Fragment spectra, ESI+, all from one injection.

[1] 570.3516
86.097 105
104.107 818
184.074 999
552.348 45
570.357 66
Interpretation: Likely formula C30H52NO7P ([M+H]+, ion C30H53NO7P+). Class: Glycerophospholipids. A better scan would help confirm this. RT 189 s. Collision energy 27.5.
Peak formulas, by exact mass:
- 570.357 C30H53NO7P+ (precursor)
- 552.348 C30H51NO6P+
- 184.074 C5H15NO4P+
- 104.107 C5H14NO+
- 86.097 C5H12N+

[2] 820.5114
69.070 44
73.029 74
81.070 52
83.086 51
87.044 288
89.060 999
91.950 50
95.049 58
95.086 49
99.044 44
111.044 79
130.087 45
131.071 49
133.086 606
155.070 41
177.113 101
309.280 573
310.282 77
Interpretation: Low-mass fragments fit 89.060 C4H9O2+, 87.044 C4H7O2+, 83.086 C6H11+, 81.070 C6H9+, 73.029 C3H5O2+. No confident formula. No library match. RT 189 s. Collision energy 27.5.

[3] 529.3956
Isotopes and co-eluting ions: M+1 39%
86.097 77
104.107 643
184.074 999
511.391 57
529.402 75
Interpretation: Low-mass fragments fit 104.107 C5H14NO+, 86.097 C5H12N+. Candidate ion formulas, none certain: C25H58N2O7P+ (score 0.19, explains 100%). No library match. RT 191 s. Collision energy 27.5.

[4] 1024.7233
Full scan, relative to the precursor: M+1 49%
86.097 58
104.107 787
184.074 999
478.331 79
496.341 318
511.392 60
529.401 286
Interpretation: Low-mass fragments fit 104.107 C5H14NO+, 86.097 C5H12N+. No confident formula. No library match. RT 191 s. Collision energy 27.5.

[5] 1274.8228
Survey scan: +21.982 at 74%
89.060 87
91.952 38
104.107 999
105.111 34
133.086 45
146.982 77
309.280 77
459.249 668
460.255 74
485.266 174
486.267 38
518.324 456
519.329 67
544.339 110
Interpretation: Low-mass fragments fit 104.107 C5H14NO+, 89.060 C4H9O2+. No confident formula. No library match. RT 191 s. Collision energy 27.5.

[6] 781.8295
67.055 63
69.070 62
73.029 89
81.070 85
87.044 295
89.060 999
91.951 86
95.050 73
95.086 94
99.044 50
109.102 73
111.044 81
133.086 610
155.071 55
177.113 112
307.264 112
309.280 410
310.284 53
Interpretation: Low-mass fragments fit 109.102 C8H13+, 95.086 C7H11+, 89.060 C4H9O2+, 87.044 C4H7O2+, 81.070 C6H9+, 73.029 C3H5O2+, 69.070 C5H9+, 67.055 C5H7+. No confident formula. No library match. The spectrum may be mixed. RT 191 s. Collision energy 27.5.

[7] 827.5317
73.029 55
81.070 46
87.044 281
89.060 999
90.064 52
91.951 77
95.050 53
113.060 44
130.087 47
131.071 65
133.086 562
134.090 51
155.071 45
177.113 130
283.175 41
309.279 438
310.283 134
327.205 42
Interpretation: Low-mass fragments fit 89.060 C4H9O2+, 87.044 C4H7O2+, 73.029 C3H5O2+. No confident formula. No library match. RT 191 s. Collision energy 27.5.

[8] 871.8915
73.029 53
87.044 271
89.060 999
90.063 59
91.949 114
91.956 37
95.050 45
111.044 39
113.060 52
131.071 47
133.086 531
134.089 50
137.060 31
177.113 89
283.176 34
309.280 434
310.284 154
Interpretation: Low-mass fragments fit 89.060 C4H9O2+, 87.044 C4H7O2+, 73.029 C3H5O2+. No confident formula. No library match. RT 193 s. Collision energy 27.5.

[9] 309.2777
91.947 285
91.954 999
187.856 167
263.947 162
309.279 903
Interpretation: Ion formula C20H37O2+; adduct and structure open. A better scan would help confirm this. Much of the strong signal is not assigned to this ion. RT 194 s. Collision energy 27.5.

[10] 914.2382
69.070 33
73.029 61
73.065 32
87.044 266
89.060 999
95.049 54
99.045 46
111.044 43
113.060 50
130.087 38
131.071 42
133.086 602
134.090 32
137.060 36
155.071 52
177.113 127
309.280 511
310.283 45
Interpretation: Low-mass fragments fit 89.060 C4H9O2+, 87.044 C4H7O2+, 73.029 C3H5O2+. No confident formula. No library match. RT 196 s. Collision energy 27.5.

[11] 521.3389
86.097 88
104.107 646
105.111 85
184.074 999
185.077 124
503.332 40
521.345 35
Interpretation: Low-mass fragments fit 104.107 C5H14NO+, 86.097 C5H12N+. No confident formula. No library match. RT 196 s. Collision energy 27.5.

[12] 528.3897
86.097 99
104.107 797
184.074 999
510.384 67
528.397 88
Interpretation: Low-mass fragments fit 104.107 C5H14NO+, 86.097 C5H12N+. No confident formula. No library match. RT 196 s. Collision energy 27.5.

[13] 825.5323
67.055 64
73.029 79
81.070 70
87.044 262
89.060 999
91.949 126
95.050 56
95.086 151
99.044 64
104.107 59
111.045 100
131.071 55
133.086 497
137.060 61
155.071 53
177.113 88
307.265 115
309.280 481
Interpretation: Low-mass fragments fit 104.107 C5H14NO+, 95.086 C7H11+, 89.060 C4H9O2+, 87.044 C4H7O2+, 81.070 C6H9+, 73.029 C3H5O2+, 67.055 C5H7+. No confident formula. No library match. The spectrum may be mixed. RT 198 s. Collision energy 27.5.

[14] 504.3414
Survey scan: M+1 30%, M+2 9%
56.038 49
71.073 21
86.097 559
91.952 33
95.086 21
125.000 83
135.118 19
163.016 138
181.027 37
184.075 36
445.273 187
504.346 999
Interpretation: Tentative composition C26H51NO6P+. Class: Glycerophospholipids. RT 198 s. Collision energy 27.5.
Peak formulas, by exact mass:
- 504.346 C26H51NO6P+ (precursor)
- 445.273 C23H42O6P+
- 184.075 C5H15NO4P+
- 181.027 C5H10O5P+
- 163.016 C5H8O4P+
- 125.000 C2H6O4P+
- 86.097 C5H12N+

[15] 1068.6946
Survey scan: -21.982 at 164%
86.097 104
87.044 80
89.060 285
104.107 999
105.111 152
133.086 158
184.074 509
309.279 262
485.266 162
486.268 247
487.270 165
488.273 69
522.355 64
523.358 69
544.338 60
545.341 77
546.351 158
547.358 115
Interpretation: Low-mass fragments fit 104.107 C5H14NO+, 89.060 C4H9O2+, 87.044 C4H7O2+, 86.097 C5H12N+. No confident formula. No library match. RT 198 s. Collision energy 27.5.

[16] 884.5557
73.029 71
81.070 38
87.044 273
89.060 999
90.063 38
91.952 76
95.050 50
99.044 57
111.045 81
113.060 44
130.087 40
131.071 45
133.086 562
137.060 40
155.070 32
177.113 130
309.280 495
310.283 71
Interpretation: Low-mass fragments fit 89.060 C4H9O2+, 87.044 C4H7O2+, 73.029 C3H5O2+. No confident formula. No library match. RT 198 s. Collision energy 27.5.

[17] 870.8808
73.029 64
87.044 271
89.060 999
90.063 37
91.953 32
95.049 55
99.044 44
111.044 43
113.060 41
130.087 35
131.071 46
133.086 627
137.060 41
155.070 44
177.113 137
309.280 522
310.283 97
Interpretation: Low-mass fragments fit 89.060 C4H9O2+, 87.044 C4H7O2+, 73.029 C3H5O2+. No confident formula. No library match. The spectrum may be mixed. RT 198 s. Collision energy 27.5.

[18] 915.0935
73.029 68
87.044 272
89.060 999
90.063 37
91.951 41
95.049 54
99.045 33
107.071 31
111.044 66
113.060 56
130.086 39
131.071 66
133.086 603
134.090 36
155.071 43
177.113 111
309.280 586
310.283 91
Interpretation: Low-mass fragments fit 89.060 C4H9O2+, 87.044 C4H7O2+, 73.029 C3H5O2+. No confident formula. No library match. RT 198 s. Collision energy 27.5.

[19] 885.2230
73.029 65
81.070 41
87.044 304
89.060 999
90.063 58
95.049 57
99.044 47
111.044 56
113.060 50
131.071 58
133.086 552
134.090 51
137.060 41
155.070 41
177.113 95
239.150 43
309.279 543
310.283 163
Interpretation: Low-mass fragments fit 89.060 C4H9O2+, 87.044 C4H7O2+, 73.029 C3H5O2+. No confident formula. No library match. RT 199 s. Collision energy 27.5.

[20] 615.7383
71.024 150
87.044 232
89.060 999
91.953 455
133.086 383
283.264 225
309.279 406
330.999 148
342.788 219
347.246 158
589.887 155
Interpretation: Reads as multiply charged ion. Another ion of the same compound would help confirm this. RT 199 s. Collision energy 27.5.

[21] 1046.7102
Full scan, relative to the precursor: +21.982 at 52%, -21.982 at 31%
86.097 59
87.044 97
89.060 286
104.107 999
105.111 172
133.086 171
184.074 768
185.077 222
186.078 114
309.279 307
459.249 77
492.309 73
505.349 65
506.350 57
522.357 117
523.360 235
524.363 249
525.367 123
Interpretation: Low-mass fragments fit 104.107 C5H14NO+, 89.060 C4H9O2+, 87.044 C4H7O2+, 86.097 C5H12N+. No confident formula. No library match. RT 200 s. Collision energy 27.5.

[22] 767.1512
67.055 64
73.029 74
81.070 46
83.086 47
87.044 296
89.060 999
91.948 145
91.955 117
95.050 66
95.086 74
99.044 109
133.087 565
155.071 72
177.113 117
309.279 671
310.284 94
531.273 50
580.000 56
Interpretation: Low-mass fragments fit 95.086 C7H11+, 89.060 C4H9O2+, 87.044 C4H7O2+, 73.029 C3H5O2+, 67.055 C5H7+. No confident formula. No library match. RT 200 s. Collision energy 27.5.

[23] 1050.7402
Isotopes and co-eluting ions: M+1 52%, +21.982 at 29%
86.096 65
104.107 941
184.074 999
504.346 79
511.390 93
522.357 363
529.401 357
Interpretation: Low-mass fragments fit 104.107 C5H14NO+, 86.096 C5H12N+. No confident formula. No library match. RT 201 s. Collision energy 27.5.

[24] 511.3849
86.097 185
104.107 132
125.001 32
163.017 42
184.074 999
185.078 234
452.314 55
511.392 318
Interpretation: Likely formula C25H52NO6P ([M+NH4]+, ion C25H56N2O6P+). Class: Glycerophospholipids. RT 201 s. Collision energy 27.5.
Peak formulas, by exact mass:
- 511.392 C25H56N2O6P+ (precursor)
- 452.314 C22H47NO6P+
- 184.074 C5H15NO4P+
- 163.017 C5H8O4P+
- 104.107 C5H14NO+
- 86.097 C5H12N+

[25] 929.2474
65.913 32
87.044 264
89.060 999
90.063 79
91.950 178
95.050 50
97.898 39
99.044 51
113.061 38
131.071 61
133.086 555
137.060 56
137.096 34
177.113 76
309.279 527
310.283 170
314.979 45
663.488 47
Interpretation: Low-mass fragments fit 89.060 C4H9O2+, 87.044 C4H7O2+. No confident formula. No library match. RT 201 s. Collision energy 27.5.

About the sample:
Mass spectrometer: Thermo Q Exactive Orbitrap
Sample: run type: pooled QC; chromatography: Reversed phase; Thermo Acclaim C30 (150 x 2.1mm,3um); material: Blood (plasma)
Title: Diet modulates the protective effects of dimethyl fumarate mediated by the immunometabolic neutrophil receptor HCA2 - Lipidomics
